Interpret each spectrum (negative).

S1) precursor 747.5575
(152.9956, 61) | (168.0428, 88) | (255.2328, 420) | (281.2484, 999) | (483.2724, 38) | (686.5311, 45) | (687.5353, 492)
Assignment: A weak lead: SM 34:2;O2, C39H77N2O6P, [M+HCOO]-. The selected precursor is its M+2 isotope peak. The spectrum may be mixed. Retention 10.7 min. Energy setting: 30.

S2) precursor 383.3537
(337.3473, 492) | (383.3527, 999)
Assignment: The ion is C24H47O3-. Retention 10.7 min. Energy setting: 30.
Peak formulas, by exact mass: 337.3473: C23H45O- | 383.3527: C24H47O3- (precursor)

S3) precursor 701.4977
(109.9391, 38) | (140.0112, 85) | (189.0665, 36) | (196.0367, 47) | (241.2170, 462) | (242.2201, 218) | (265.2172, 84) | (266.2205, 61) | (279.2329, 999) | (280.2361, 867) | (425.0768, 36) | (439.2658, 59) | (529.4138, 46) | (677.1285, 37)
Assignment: Tentative composition C38H71NO8P-. Retention 10.6 min. Energy setting: 30.

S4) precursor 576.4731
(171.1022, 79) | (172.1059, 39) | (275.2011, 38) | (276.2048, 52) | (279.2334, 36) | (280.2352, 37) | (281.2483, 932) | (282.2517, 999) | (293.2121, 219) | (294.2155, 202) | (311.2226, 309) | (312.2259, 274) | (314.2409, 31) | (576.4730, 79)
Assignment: Tentative composition C36H63O5-. The selected precursor is its M+1 isotope peak. Retention 10.7 min. Energy setting: 30.

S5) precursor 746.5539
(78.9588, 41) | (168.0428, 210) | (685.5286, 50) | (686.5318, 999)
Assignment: The ion is C40H78N2O8P-. The selected precursor is its M+1 isotope peak. Retention 10.7 min. Energy setting: 30.

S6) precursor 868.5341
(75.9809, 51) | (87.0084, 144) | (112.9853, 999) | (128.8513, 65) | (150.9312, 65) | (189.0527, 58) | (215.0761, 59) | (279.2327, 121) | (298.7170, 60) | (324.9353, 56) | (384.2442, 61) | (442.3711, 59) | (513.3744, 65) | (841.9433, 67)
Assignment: Tentative composition C46H79NO12P-. This scan alone may not settle the call. Much of the strong signal is not assigned to this ion. Retention 10.6 min. Energy setting: 30.

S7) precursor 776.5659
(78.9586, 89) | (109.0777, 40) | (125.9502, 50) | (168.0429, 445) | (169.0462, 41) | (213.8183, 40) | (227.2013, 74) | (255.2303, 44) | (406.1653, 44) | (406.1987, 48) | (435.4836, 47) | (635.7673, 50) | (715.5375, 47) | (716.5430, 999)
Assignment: Probably SM 35:2;O3, C40H79N2O7P, as [M+HCOO]-. The selected precursor is its M+1 isotope peak. Retention 10.6 min. Energy setting: 30.

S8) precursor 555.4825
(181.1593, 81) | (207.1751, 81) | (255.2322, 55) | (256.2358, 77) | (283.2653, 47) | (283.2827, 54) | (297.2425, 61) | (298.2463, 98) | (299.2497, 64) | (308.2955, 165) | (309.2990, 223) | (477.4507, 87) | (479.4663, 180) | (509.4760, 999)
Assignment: The ion is C33H64NO5-. The selected precursor is its M+1 isotope peak. Retention 10.7 min. Energy setting: 30.

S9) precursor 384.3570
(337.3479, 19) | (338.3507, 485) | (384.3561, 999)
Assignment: The ion is C24H47O3-. The selected precursor is its M+1 isotope peak. Retention 10.7 min. Energy setting: 30.

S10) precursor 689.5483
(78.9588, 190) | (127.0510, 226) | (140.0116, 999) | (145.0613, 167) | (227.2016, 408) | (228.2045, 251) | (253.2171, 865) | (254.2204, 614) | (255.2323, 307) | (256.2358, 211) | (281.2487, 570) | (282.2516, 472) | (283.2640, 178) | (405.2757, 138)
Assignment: No confident formula. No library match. The spectrum may be mixed. Retention 10.8 min. Energy setting: 30.

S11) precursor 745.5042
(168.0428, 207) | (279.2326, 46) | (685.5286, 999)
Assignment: Tentative formulas, best first: C40H74O10P- 0.67. If right, neutral C40H75O10P, [M-H]-. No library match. The spectrum may be mixed. Retention 10.6 min. Energy setting: 30.

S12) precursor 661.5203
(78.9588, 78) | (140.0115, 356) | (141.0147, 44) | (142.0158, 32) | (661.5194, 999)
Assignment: Probably PE-Cer 34:1;O2, C36H73N2O6P, as [M-H]-. The selected precursor is its M+2 isotope peak. Retention 10.7 min. Energy setting: 30.

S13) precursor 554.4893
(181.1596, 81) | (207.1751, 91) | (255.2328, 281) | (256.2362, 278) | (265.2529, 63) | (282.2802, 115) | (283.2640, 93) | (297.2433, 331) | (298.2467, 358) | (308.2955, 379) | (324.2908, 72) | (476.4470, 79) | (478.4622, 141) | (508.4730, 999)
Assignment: The ion is C34H65O5-. The selected precursor is its M+1 isotope peak. The spectrum may be mixed. Retention 10.7 min. Energy setting: 30.

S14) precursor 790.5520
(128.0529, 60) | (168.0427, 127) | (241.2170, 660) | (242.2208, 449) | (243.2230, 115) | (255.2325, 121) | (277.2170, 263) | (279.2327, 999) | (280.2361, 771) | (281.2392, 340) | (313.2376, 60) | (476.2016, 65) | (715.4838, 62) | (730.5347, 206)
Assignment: Tentative composition C42H79NO10P-. Retention 10.8 min. Energy setting: 30.

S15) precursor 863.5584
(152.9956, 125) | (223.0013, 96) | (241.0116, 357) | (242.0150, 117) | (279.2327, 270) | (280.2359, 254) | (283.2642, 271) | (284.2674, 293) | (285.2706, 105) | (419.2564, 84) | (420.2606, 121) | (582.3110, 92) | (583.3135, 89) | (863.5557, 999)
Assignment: Probably PI 36:2, C45H83O13P, as [M-H]-. The selected precursor is its M+2 isotope peak. Retention 10.6 min. Energy setting: 30.

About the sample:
Species: Helicoverpa armigera
Instrument: Thermo Fusion Tribrid Orbitrap
Study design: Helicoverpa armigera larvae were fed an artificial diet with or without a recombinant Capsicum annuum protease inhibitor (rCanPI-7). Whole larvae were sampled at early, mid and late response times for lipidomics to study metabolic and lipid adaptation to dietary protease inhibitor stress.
Run details: treatment: artificial diet with rCanPI-7 protease inhibitor; time: early response (0.5-6 h); method: negative mode; material: whole larvae; medium: artificial diet
Project: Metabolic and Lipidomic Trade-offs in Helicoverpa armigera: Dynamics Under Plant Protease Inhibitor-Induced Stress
